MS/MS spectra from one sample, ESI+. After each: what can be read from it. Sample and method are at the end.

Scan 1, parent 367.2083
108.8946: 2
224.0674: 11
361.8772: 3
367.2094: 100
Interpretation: Tentative composition C18H32NaO6+. This scan alone may not settle the call. Retention time: 3.7 min.

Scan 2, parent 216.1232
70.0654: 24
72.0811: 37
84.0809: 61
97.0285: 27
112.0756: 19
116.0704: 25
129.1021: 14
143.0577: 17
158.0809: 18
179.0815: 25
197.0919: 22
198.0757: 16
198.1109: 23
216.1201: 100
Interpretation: Neutral losses: C5H8O4 to 84.0809, C6H10O4 to 70.0654. Fragments with one fitting formula: 116.0704 C5H10NO2+, 97.0285 C5H5O2+, 84.0809 C5H10N+, 72.0811 C4H10N+, 70.0654 C4H8N+. Often a marker: 84.0809 (lysine or pipecolate immonium), 70.0654 (proline immonium); isomers are possible. Formula candidates: C10H18NO4+ (67% of fragment height). Top candidate: [M+H]+ of C10H17NO4. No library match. Retention time: 0.3 min.

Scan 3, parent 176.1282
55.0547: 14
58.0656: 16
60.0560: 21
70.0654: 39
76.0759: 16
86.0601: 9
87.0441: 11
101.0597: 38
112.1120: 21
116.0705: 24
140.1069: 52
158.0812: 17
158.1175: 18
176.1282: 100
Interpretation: Neutral losses: H2O to 158.1175, 2 H2O to 140.1069, CH2O2 + H2O to 112.1120. [M+H]+ of C8H17NO3; best candidate, uncertain: 5-(2-hydroxypropylamino)pentanoic acid, CC(O)CNCCCCC(=O)O. Retention time: 0.4 min.
Structure candidates for C8H17NO3 [M+H]+, most likely first: 0.61 5-(2-hydroxypropylamino)pentanoic acid, CC(O)CNCCCCC(=O)O; 0.09 5-(3-hydroxypropylamino)pentanoic acid, O=C(O)CCCCNCCCO; 0.30 other

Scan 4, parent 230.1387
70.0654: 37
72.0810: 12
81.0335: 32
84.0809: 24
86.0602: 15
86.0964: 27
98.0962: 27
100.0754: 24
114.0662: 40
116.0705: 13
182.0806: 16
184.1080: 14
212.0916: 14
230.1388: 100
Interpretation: Neutral losses: C5H8O4 to 98.0962, C6H10O4 to 84.0809. Ion formula C11H20NO4+; adduct and structure open. Retention time: 0.4 min.

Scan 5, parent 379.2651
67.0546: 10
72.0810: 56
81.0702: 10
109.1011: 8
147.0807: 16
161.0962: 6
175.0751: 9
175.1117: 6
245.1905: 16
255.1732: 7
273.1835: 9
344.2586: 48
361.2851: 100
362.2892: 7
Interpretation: Fragments with one fitting formula: 109.1011 C8H13+, 81.0702 C6H9+, 72.0810 C4H10N+, 67.0546 C5H7+. No confident formula. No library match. Retention time: 4.6 min.

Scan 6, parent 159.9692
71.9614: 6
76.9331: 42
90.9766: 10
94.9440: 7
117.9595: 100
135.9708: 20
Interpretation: Reads as inorganic or metal-containing ion. Retention time: 8.1 min.

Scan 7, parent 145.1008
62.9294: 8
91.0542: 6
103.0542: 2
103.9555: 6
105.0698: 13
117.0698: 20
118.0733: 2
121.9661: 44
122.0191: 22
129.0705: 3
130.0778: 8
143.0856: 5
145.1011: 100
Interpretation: Neutral losses: C2H4 to 117.0698. Ion formula C11H13+; adduct and structure open. This scan alone may not settle the call. Retention time: 4.7 min.

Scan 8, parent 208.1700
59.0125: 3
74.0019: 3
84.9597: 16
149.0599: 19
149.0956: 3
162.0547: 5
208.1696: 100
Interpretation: Neutral losses: C3H9N to 149.0956. No confident formula. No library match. Retention time: 2.2 min.

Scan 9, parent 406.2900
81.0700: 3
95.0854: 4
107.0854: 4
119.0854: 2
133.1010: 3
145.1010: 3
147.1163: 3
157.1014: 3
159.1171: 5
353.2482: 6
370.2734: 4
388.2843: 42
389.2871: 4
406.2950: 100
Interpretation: Fragments with one fitting formula: 159.1171 C12H15+, 157.1014 C12H13+, 107.0854 C8H11+, 95.0854 C7H11+, 81.0700 C6H9+. No confident formula. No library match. Retention time: 3.9 min.

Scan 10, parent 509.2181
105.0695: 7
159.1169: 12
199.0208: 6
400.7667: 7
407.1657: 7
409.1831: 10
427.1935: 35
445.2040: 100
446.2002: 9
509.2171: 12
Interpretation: Fragments with one fitting formula: 159.1169 C12H15+, 105.0695 C8H9+. No confident formula. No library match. Retention time: 4.7 min.

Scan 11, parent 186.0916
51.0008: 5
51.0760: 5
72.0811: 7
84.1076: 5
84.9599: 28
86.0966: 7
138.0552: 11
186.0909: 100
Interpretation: Tentative composition C12H12NO+. May be an in-source fragment. Retention time: 2.3 min.

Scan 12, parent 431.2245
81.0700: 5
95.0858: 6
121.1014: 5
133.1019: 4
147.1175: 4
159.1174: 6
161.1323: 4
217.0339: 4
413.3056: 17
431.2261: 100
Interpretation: Fragments with one fitting formula: 161.1323 C12H17+, 159.1174 C12H15+, 121.1014 C9H13+, 95.0858 C7H11+, 81.0700 C6H9+. No confident formula. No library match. Retention time: 4.6 min.

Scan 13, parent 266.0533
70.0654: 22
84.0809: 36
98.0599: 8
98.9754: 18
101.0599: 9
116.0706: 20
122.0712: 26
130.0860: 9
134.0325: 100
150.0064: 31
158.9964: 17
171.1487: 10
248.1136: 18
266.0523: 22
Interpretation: Fragments with one fitting formula: 122.0712 C6H8N3+, 116.0706 C5H10NO2+, 101.0599 C5H9O2+, 84.0809 C5H10N+, 70.0654 C4H8N+. Often a marker: 84.0809 (lysine or pipecolate immonium), 70.0654 (proline immonium); isomers are possible. Formula candidates: C7H13N3O6P+ (64% of fragment height). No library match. Retention time: 0.3 min.

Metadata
Organism: Rattus norvegicus
Instrument: Q Exactive
Setting: site MI
Material: cecum
Extract: 50% MeOH
Method: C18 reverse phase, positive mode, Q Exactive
Study: CMI - SEED - Cecum Metabolomics
MassIVE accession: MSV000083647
